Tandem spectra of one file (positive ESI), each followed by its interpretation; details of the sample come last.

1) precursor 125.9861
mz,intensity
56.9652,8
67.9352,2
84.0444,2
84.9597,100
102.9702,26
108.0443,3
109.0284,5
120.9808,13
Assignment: Probably not a sample metabolite as such: calcium adduct ion, CaC3H4NO2+. tR 7.9 min.

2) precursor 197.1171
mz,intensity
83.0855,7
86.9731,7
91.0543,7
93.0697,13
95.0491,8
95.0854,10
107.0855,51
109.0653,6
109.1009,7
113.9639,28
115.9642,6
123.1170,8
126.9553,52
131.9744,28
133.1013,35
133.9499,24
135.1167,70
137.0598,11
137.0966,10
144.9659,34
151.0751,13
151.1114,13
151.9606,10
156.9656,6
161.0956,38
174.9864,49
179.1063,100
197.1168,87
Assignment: Likely Loliolide, CC1(C)CC(O)CC2(C)OC(=O)C=C12 or a close isomer (C11H16O3, [M+H]+). tR 7.9 min.
Ranked candidates for C11H16O3 [M+H]+: 0.48 Loliolide, CC1(C)CC(O)CC2(C)OC(=O)C=C12; 0.08 Cancrolide B, CC=CCC1=C(CC(C)O)C(=O)OC1; 0.07 Pestalafuranone G, CC=CC1=C(CCC(C)O)COC1=O; 0.37 not listed
Fragment ions: 83.0855 C6H11+; 91.0543 C7H7+; 93.0697 C7H9+; 95.0491 C6H7O+; 95.0854 C7H11+; 107.0855 C8H11+ loss of C3H6O3; 109.0653 C7H9O+ loss of C4H8O2; 109.1009 C8H13+ loss of C3H4O3; 123.1170 C9H15+ loss of C2H2O3; 133.1013 C10H13+ loss of CH2O2 + H2O; 135.1167 C10H15+ loss of CH2O3; 137.0598 C8H9O2+ loss of C3H8O; 137.0966 C9H13O+ loss of C2H4O2; 151.0751 C9H11O2+ loss of C2H6O; 151.1114 C10H15O+ loss of CH2O2; 161.0956 C11H13O+ loss of 2 H2O; 179.1063 C11H15O2+ loss of H2O; 197.1168 C11H17O3+ (precursor)

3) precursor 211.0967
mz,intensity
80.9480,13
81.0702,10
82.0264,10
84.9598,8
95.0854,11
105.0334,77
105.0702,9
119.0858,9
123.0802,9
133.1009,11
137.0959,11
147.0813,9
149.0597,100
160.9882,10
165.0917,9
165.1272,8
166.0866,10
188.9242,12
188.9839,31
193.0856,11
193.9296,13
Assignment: C11H15O4+; most likely C11H14O4 as [M+H]+. No structure assigned. tR 7.9 min.
Ranked candidates for C11H14O4 [M+H]+: 0.35 2-(2-Hydroxyethoxy)ethyl benzoate, O=C(OCCOCCO)c1ccccc1; 0.05 2-(methoxymethoxy)ethyl benzoate, COCOCCOC(=O)c1ccccc1; 0.60 not listed
Fragment ions: 81.0702 C6H9+; 95.0854 C7H11+; 105.0334 C7H5O+; 105.0702 C8H9+; 119.0858 C9H11+ loss of C2H4O4; 123.0802 C8H11O+ loss of C3H4O3; 133.1009 C10H13+ loss of CH2O4; 137.0959 C9H13O+ loss of C2H2O3; 147.0813 C10H11O+ loss of CH2O2 + H2O; 149.0597 C9H9O2+ loss of C2H6O2; 165.0917 C10H13O2+ loss of CH2O2; 193.0856 C11H13O3+ loss of H2O

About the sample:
Mass spectrometer: Q Exactive
Run type: blank
Method: C18 RP-UHPLC positive mode, Q Exactive
Data set: SEED Grants - - Urine
